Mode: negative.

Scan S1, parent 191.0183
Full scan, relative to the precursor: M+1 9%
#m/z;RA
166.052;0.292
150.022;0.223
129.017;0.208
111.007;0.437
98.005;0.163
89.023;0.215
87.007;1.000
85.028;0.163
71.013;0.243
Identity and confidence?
The ion is C6H7O7-. A better scan would help confirm this. tR 170 s. CE 35.

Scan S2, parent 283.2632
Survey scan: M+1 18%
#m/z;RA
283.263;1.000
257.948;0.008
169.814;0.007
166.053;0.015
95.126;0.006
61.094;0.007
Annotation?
The ion is C18H35O2-. tR 161 s. CE 35.

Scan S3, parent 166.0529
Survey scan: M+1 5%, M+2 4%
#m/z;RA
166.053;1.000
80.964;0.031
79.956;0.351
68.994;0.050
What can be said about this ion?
Reads as inorganic or metal-containing ion. A better scan would help confirm this. Confidence 0.78. tR 186 s. CE 35.

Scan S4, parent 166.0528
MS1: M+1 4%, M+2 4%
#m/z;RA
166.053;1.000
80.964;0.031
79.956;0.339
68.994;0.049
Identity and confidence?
Reads as inorganic or metal-containing ion. A better scan would help confirm this. Confidence 0.78. tR 160 s. CE 35.

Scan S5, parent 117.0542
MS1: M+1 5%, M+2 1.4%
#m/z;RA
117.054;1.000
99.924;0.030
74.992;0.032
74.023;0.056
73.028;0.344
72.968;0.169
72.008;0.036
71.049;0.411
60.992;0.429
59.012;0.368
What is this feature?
Neutral losses: CH2O2 to 71.049, C4H8 to 60.992. No confident formula. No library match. tR 167 s. CE 35.

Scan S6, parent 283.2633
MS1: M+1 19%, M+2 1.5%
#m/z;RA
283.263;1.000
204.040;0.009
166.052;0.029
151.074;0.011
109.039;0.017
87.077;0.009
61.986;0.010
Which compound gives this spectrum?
Ion formula probably C18H35O2-. tR 186 s. CE 35.

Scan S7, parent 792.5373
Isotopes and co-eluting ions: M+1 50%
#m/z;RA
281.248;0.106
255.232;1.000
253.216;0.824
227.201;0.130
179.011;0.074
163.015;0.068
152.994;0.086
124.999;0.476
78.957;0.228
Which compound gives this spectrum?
[M-H]- of C41H80NO11P; a weak lead is CCCCCCCCCCCCCCCC(=O)OCC(COP(=O)(O)OCCNC(=O)OCCOC)OC(=O)CCCCCCCCCCCCCCC or something close to it. Confidence 0.51. tR 173 s. CE 35.
Candidates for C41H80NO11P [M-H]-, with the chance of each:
CCCCCCCCCCCCCCCC(=O)OCC(COP(=O)(O)OCCNC(=O)OCCOC)OC(=O)CCCCCCCCCCCCCCC, p=0.51
other, p=0.49

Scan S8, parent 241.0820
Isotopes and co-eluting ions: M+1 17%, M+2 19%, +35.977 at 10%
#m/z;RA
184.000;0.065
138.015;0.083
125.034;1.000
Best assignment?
Ion formula probably C10H13N2O5-. A better scan would help confirm this. tR 183 s. CE 35.

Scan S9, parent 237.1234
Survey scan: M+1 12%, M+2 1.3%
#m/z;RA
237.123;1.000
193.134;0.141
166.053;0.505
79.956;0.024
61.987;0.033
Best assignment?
Neutral losses: CO2 to 193.134. Ion formula probably C12H17N2O3-. A better scan would help confirm this. tR 170 s. CE 35.

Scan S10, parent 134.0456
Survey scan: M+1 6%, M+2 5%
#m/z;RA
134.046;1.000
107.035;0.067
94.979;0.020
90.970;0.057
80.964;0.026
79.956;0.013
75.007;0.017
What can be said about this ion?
Neutral losses: HCN to 107.035. The ion is C4H8NO4-. A better scan would help confirm this. tR 164 s. CE 35.

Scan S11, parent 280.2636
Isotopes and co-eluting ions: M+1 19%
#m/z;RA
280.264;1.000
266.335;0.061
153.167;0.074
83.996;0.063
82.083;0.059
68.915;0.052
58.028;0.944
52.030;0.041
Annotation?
Ion formula probably C18H34NO-. tR 164 s. CE 35.

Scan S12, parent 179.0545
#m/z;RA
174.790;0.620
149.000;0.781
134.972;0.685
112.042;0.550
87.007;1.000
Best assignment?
Ion formula probably C6H11O6-. A better scan would help confirm this. Some main peaks are unassigned, so the spectrum may be mixed. The spectrum may be mixed. tR 183 s. CE 35.

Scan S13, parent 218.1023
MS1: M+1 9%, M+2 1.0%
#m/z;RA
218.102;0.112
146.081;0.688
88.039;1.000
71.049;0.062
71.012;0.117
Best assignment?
[M-H]- of C9H17NO5: pantothenic acid, CC(C)(CO)C(O)C(=O)NCCC(=O)O. tR 180 s. CE 35.

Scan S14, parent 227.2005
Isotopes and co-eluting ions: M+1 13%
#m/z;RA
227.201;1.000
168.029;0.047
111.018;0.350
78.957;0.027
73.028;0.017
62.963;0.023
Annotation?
Ion formula probably C14H27O2-. tR 174 s. CE 35.

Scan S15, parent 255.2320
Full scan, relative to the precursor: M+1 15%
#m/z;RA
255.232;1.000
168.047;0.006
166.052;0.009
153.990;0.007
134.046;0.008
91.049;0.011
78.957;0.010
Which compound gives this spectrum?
The ion is C16H31O2-. tR 177 s. CE 35.

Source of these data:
Organism: Mus musculus
Instrument: Thermo Q Exactive Orbitrap
Treatment: 13C-glucose infusion of dam for 3 hours
Genotype: wild type dam
Health: normal pregnancy (euglycemic)
Material: fetal brain
Time: embryonic day 15
Project: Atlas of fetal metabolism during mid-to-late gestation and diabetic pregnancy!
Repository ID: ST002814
